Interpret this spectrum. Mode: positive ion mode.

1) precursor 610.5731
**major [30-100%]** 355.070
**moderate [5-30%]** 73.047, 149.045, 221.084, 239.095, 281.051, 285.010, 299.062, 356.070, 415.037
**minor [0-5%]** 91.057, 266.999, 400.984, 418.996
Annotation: Reads as siloxane background ion. (p = 0.95).

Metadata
Species: Homo sapiens
Mass spectrometer: Thermo Q Exactive Orbitrap
Run details: extract: butanol-methanol (1:1); method: positive polarity, reversed-phase C18; material: LNCaP AI cells; chromatography: Reversed phase; Acquity CSH C18 (100 x 2.1mm, 1.7um)
Title: THEM6-mediated lipid remodelling sustains stress resistance in cancer
Accession: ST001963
